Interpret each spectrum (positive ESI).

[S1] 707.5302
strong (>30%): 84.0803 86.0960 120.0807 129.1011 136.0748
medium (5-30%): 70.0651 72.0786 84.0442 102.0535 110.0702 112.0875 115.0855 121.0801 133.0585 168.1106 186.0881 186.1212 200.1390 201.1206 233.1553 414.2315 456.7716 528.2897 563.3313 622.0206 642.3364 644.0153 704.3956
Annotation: By mass alone: 115.0855 C5H11N2O+, 110.0702 C5H8N3+, 86.0960 C5H12N+, 84.0803 C5H10N+, 84.0442 C4H6NO+, 70.0651 C4H8N+. Possible markers: 110.0702 (histidine immonium), 86.0960 (leucine or isoleucine immonium), 84.0803 (lysine or pipecolate immonium). Formula: undetermined. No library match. Retention time: 261 s.

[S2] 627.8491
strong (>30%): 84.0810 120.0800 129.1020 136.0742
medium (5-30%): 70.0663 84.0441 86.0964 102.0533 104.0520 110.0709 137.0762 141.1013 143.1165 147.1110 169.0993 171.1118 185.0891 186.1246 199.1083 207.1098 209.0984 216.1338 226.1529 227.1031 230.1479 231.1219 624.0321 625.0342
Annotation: By mass alone: 110.0709 C5H8N3+, 86.0964 C5H12N+, 84.0810 C5H10N+, 84.0441 C4H6NO+. Possible markers: 110.0709 (histidine immonium), 86.0964 (leucine or isoleucine immonium), 84.0810 (lysine or pipecolate immonium). Formula: undetermined. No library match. Retention time: 262 s.

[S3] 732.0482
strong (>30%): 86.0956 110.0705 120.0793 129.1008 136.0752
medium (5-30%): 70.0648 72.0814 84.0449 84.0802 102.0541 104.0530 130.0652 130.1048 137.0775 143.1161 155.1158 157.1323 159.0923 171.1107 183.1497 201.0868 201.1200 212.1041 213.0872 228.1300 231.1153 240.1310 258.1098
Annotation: By mass alone: 136.0752 C8H10NO+, 130.0652 C9H8N+, 110.0705 C5H8N3+, 102.0541 C4H8NO2+, 86.0956 C5H12N+, 84.0802 C5H10N+, 84.0449 C4H6NO+, 70.0648 C4H8N+. Possible markers: 136.0752 (tyrosine immonium), 110.0705 (histidine immonium), 86.0956 (leucine or isoleucine immonium). Formula: undetermined. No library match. Retention time: 279 s.

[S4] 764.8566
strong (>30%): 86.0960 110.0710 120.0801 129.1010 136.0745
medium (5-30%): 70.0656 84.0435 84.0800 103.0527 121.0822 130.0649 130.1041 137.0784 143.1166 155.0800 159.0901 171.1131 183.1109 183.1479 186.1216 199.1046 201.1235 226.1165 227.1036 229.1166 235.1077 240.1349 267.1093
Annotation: By mass alone: 130.0649 C9H8N+, 86.0960 C5H12N+, 84.0800 C5H10N+, 84.0435 C4H6NO+, 70.0656 C4H8N+. Possible markers: 130.0649 (indole methylene), 86.0960 (leucine or isoleucine immonium), 84.0800 (lysine or pipecolate immonium). Formula: undetermined. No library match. Retention time: 278 s.

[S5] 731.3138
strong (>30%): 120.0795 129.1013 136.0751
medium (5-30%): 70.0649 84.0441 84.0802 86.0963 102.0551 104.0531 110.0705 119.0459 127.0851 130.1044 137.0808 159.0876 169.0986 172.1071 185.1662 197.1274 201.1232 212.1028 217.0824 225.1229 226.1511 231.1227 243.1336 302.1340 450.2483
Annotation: By mass alone: 172.1071 C7H14N3O2+, 136.0751 C8H10NO+, 110.0705 C5H8N3+, 102.0551 C4H8NO2+, 86.0963 C5H12N+, 84.0802 C5H10N+, 84.0441 C4H6NO+, 70.0649 C4H8N+. Possible markers: 136.0751 (tyrosine immonium), 86.0963 (leucine or isoleucine immonium). Formula: undetermined. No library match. Retention time: 271 s.

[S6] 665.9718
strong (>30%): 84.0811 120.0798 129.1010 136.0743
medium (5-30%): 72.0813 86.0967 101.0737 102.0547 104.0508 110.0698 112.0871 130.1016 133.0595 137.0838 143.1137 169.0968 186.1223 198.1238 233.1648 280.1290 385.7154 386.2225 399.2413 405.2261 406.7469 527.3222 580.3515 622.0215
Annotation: By mass alone: 169.0968 C8H13N2O2+, 102.0547 C4H8NO2+, 86.0967 C5H12N+, 84.0811 C5H10N+, 72.0813 C4H10N+. Possible markers: 86.0967 (leucine or isoleucine immonium), 84.0811 (lysine or pipecolate immonium). Formula: undetermined. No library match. Retention time: 261 s.

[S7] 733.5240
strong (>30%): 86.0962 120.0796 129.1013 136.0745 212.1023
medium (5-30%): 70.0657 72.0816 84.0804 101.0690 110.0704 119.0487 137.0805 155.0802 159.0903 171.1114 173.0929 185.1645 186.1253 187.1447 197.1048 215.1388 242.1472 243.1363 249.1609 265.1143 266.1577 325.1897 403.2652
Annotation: By mass alone: 159.0903 C10H11N2+, 110.0704 C5H8N3+, 86.0962 C5H12N+, 84.0804 C5H10N+. Possible markers: 86.0962 (leucine or isoleucine immonium), 84.0804 (lysine or pipecolate immonium). Formula: undetermined. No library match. Retention time: 275 s.

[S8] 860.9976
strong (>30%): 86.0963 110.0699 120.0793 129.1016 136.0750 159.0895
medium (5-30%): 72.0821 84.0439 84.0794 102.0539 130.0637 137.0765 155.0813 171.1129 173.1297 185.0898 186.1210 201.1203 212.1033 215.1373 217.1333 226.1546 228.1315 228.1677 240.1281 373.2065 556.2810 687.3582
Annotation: By mass alone: 155.0813 C7H11N2O2+, 102.0539 C4H8NO2+, 86.0963 C5H12N+, 84.0439 C4H6NO+. Possible markers: 86.0963 (leucine or isoleucine immonium), 84.0439 (glutamate or glutamine fragment). Formula: undetermined. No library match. Retention time: 277 s.

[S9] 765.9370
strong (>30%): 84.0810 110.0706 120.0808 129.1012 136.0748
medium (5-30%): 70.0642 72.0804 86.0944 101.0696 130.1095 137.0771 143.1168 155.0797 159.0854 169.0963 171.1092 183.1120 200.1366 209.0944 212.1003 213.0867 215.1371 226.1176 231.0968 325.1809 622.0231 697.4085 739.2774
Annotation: By mass alone: 110.0706 C5H8N3+, 84.0810 C5H10N+, 72.0804 C4H10N+, 70.0642 C4H8N+. Possible markers: 110.0706 (histidine immonium), 84.0810 (lysine or pipecolate immonium). Formula: undetermined. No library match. Retention time: 272 s.

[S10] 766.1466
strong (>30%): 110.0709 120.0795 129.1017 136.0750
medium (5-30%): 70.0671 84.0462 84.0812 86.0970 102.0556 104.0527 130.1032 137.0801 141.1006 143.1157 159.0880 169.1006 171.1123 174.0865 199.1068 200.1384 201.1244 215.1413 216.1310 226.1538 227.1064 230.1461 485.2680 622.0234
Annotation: By mass alone: 174.0865 C6H12N3O3+, 171.1123 C8H15N2O2+, 169.1006 C13H13+, 110.0709 C5H8N3+, 84.0812 C5H10N+. Possible markers: 110.0709 (histidine immonium), 84.0812 (lysine or pipecolate immonium). Formula: undetermined. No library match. Retention time: 265 s.

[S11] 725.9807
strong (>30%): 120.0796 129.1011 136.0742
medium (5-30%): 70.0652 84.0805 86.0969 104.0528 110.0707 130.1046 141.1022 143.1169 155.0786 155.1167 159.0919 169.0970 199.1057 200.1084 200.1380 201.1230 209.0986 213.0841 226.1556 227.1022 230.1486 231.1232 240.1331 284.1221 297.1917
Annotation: By mass alone: 141.1022 C7H13N2O+, 110.0707 C5H8N3+, 86.0969 C5H12N+, 84.0805 C5H10N+, 70.0652 C4H8N+. Possible markers: 110.0707 (histidine immonium), 84.0805 (lysine or pipecolate immonium). Formula: undetermined. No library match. Retention time: 262 s.

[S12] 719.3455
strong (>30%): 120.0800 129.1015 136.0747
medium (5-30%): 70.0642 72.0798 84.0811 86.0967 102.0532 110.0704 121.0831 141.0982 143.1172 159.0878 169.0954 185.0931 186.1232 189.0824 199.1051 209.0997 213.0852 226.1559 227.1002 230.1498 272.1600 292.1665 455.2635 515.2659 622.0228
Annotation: By mass alone: 110.0704 C5H8N3+, 86.0967 C5H12N+, 84.0811 C5H10N+, 72.0798 C4H10N+, 70.0642 C4H8N+. Possible markers: 110.0704 (histidine immonium), 84.0811 (lysine or pipecolate immonium). Formula: undetermined. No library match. Retention time: 264 s.

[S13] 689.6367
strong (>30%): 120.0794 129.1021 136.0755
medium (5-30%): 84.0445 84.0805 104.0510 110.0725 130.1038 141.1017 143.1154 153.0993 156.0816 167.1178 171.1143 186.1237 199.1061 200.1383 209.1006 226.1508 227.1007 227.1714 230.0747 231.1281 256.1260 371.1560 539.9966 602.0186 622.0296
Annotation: By mass alone: 167.1178 C9H15N2O+, 141.1017 C7H13N2O+, 136.0755 C8H10NO+, 84.0805 C5H10N+, 84.0445 C4H6NO+. Possible markers: 136.0755 (tyrosine immonium), 84.0805 (lysine or pipecolate immonium). Formula: undetermined. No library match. Retention time: 266 s.

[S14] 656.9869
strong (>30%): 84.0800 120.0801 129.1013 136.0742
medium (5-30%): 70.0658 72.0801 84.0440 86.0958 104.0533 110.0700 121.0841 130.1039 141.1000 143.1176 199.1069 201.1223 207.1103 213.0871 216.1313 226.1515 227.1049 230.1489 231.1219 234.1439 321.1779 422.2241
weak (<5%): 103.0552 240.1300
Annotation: By mass alone: 143.1176 C7H15N2O+, 86.0958 C5H12N+, 84.0800 C5H10N+, 84.0440 C4H6NO+, 72.0801 C4H10N+. Possible markers: 86.0958 (leucine or isoleucine immonium), 84.0800 (lysine or pipecolate immonium). Formula: undetermined. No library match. Retention time: 263 s.

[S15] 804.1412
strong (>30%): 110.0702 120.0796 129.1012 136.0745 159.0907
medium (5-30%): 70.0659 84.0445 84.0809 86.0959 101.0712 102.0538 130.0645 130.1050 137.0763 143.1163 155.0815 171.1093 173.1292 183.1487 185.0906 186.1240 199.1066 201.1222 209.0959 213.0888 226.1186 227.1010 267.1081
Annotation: By mass alone: 159.0907 C10H11N2+, 130.0645 C9H8N+, 110.0702 C5H8N3+, 102.0538 C4H8NO2+, 101.0712 C4H9N2O+, 86.0959 C5H12N+, 84.0809 C5H10N+, 84.0445 C4H6NO+. Possible markers: 159.0907 (tryptophan immonium), 130.0645 (indole methylene), 110.0702 (histidine immonium). Formula: undetermined. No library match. Retention time: 279 s.

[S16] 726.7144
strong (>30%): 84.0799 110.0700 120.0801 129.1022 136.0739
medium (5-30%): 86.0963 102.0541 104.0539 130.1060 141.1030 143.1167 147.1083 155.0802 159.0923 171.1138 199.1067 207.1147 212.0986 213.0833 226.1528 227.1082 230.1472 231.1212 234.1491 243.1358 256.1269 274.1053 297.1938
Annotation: By mass alone: 102.0541 C4H8NO2+, 86.0963 C5H12N+, 84.0799 C5H10N+. Possible markers: 86.0963 (leucine or isoleucine immonium), 84.0799 (lysine or pipecolate immonium). Formula: undetermined. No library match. Retention time: 266 s.

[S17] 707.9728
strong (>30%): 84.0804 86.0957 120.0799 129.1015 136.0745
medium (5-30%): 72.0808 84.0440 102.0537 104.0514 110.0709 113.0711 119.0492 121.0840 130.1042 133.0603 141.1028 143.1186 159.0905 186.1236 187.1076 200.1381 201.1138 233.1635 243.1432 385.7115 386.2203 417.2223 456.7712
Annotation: By mass alone: 159.0905 C10H11N2+, 113.0711 C5H9N2O+, 110.0709 C5H8N3+, 86.0957 C5H12N+, 84.0804 C5H10N+, 84.0440 C4H6NO+, 72.0808 C4H10N+. Possible markers: 110.0709 (histidine immonium), 86.0957 (leucine or isoleucine immonium), 84.0804 (lysine or pipecolate immonium). Formula: undetermined. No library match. Retention time: 260 s.

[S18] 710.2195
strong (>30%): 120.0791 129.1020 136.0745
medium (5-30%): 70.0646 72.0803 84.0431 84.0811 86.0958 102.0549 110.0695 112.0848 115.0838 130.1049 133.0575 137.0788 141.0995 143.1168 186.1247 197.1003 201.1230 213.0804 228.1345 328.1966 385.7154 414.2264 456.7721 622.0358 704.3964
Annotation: By mass alone: 102.0549 C4H8NO2+, 86.0958 C5H12N+, 84.0811 C5H10N+, 72.0803 C4H10N+, 70.0646 C4H8N+. Possible markers: 86.0958 (leucine or isoleucine immonium), 84.0811 (lysine or pipecolate immonium). Formula: undetermined. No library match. Retention time: 261 s.

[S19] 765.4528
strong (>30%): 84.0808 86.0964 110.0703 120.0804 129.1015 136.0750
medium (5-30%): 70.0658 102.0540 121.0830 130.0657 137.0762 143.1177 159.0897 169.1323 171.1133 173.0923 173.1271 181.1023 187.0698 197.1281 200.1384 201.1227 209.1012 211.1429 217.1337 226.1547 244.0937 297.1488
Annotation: By mass alone: 143.1177 C7H15N2O+, 110.0703 C5H8N3+, 102.0540 C4H8NO2+, 86.0964 C5H12N+, 84.0808 C5H10N+. Possible markers: 110.0703 (histidine immonium), 86.0964 (leucine or isoleucine immonium), 84.0808 (lysine or pipecolate immonium). Formula: undetermined. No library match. Retention time: 278 s.

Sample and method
Species: Homo sapiens
MS platform: impact
Study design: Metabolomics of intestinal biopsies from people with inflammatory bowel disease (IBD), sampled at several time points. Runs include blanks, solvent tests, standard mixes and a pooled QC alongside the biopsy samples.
Sample: clinical group: inflammatory bowel disease; material: intestinal biopsy
Tags: IBD, Biopsy, GNPS, metabolomics
Accession: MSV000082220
